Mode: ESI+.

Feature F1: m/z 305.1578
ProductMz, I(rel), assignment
69.0340, 999, C4H5O+
69.0705, 62, C5H9+
73.0653, 398, C4H9O+
87.0444, 460, C4H7O2+
111.1169, 57, C8H15+
115.0753, 220, C6H11O2+
131.0852, 77, C10H11+
133.0856, 139, C6H13O3+
228.1462, 45, 
241.1573, 128, 
286.1874, 49, 
286.2194, 44, 
Result: Ion C14H25O7+, likely [M+H]+ of C14H24O7; structure open. (p = 0.81). Retention time: 8.4 min.
Possible structures for C14H24O7 [M+H]+ (probability): CCOC(=O)CC(C)OC(=O)CC(C)OC(=O)CC(C)O (0.35); CCCC(O)CC(=O)OC(C)CC(=O)OC(C)CC(=O)O (in silico) (0.03); not listed (0.62)

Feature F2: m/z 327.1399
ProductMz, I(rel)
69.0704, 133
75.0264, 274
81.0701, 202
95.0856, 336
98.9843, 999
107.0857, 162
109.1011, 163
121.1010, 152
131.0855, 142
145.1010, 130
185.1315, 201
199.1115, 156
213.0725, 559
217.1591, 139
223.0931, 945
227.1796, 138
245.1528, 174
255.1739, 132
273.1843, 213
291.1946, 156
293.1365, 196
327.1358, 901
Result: Fragments with one fitting formula: 145.1010 C11H13+, 131.0855 C10H11+, 121.1010 C9H13+, 109.1011 C8H13+, 107.0857 C8H11+, 95.0856 C7H11+, 81.0701 C6H9+, 69.0704 C5H9+. Candidate ion formulas, none certain: C14H24NaO7+ 0.14. Retention time: 8.4 min.

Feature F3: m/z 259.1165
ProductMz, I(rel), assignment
69.0340, 999, C4H5O+
81.0702, 123, C6H9+
87.0444, 101, C4H7O2+
91.0546, 95, C7H7+
93.0700, 72, C7H9+
95.0856, 109, C7H11+
105.0336, 99, C7H5O+
106.0372, 116, 
107.0857, 108, C8H11+
111.0804, 75, C7H11O+
121.1013, 112, C9H13+
131.0852, 258, C10H11+
133.1011, 95, C10H13+
149.1322, 99, 
157.1007, 77, 
169.0649, 95, C12H9O+
171.1167, 69, 
177.1274, 72, 
195.1371, 126, 
213.1639, 83, 
223.1326, 116, 
241.1587, 265, 
Result: Best ion formula, uncertain: C12H19O6+. (p = 0.63). Retention time: 8.4 min.

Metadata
Organisms in the study include: Bacteria, Fungi
Acquired on: Q Exactive Plus
Material: building material coupon swab
Setting: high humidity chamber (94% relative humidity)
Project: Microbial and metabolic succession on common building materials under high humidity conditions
